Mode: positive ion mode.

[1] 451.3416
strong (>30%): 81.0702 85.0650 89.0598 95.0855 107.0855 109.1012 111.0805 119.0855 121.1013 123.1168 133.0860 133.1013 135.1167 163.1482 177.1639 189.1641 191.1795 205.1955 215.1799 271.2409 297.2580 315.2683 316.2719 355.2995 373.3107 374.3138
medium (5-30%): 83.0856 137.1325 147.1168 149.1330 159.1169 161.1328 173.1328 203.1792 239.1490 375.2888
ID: Ion formula probably C27H47O5+. Confidence 0.60. Retention time: 322 s.

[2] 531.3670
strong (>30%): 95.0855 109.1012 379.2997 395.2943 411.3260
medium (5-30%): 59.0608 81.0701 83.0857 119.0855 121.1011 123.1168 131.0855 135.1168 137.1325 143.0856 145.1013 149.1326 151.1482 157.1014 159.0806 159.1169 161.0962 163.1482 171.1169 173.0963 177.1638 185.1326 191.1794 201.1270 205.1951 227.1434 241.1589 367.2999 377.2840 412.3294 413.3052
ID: C32H51O6+; most likely C32H50O6 as [M+H]+. No structure assigned. Confidence 0.76. Retention time: 324 s.
Chance of each structure for C32H50O6 [M+H]+: CCC1(C)CCCC2(C)C1CCC1(C)C2CC(OC(C)=O)C2(C)C(C(C)=O)C(C(C)=O)C(OC(C)=O)CC12 (in silico) 0.06; CCC(=O)OC1CC2C3(C)CCC4C(C)(CC)CCCC4(C)C3CC(OC(C)=O)C2(C)C(C=O)C1C(C)=O 0.04; other 0.90

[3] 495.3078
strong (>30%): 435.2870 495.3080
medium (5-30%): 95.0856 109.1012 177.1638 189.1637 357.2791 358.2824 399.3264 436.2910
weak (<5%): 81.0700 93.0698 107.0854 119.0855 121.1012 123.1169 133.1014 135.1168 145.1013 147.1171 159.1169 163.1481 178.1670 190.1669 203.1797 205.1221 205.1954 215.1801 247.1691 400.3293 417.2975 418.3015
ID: Ion formula probably C29H44NaO5+. Confidence 0.83. Retention time: 325 s.

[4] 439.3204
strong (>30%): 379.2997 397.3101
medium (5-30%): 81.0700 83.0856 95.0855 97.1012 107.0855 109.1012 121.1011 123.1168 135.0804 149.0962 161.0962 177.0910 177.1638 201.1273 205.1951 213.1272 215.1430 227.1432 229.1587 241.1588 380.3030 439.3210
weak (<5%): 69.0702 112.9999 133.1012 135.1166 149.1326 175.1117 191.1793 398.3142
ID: Ion formula probably C29H43O3+. Confidence 0.65. Retention time: 324 s.

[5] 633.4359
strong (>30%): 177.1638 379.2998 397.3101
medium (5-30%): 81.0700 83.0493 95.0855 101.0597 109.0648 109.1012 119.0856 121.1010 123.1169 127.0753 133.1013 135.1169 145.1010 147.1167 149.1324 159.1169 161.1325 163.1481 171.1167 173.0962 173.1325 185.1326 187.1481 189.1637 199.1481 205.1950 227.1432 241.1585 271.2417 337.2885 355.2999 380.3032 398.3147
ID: C37H61O8+; most likely C37H60O8 as [M+H]+. No structure assigned. Confidence 0.84. Retention time: 325 s.

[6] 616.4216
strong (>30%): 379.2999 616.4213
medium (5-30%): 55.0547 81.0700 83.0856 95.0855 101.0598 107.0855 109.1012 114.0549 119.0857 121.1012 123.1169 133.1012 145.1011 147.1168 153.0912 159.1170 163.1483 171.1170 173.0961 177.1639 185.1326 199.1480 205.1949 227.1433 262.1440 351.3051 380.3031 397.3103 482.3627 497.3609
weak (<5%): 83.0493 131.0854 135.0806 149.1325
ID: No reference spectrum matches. No formula scored well. Small ions: 171.1170 C13H15+, 147.1168 C11H15+, 145.1011 C11H13+, 133.1012 C10H13+, 123.1169 C9H15+, 109.1012 C8H13+, 95.0855 C7H11+, 81.0700 C6H9+. Retention time: 324 s.

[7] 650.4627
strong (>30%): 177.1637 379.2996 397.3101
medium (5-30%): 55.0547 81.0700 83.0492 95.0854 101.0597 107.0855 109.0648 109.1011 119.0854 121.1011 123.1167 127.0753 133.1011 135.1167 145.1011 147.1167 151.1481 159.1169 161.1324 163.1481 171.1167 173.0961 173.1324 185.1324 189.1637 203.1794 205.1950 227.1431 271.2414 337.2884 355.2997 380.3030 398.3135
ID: C37H64NO8+; most likely C37H60O8 as [M+NH4]+. No structure assigned. Confidence 0.99. Retention time: 323 s.

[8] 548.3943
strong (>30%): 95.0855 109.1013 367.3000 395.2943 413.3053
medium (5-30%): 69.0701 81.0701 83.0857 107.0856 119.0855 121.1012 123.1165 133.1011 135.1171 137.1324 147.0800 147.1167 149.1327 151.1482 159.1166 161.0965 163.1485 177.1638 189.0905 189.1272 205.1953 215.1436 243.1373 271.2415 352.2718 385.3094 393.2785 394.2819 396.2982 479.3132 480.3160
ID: C32H54NO6+; most likely C32H50O6 as [M+NH4]+. No structure assigned. Confidence 0.97. Retention time: 324 s.
Chance of each structure for C32H50O6 [M+NH4]+: Phyllactone A, CCC(O)CC(=O)OC1CC2C3(C)CCCC(C)(CC)C3CCC2(C)C2CC(O)C3=C(C(=O)OC3C)C12C 0.10; other 0.90

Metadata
Source given for the study: environmental samples
MS platform: Q Exactive
Preparation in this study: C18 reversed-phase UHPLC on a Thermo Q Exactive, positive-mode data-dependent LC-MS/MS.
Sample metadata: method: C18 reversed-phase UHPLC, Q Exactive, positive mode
Project: EMP 500 Metabolomics
Tags: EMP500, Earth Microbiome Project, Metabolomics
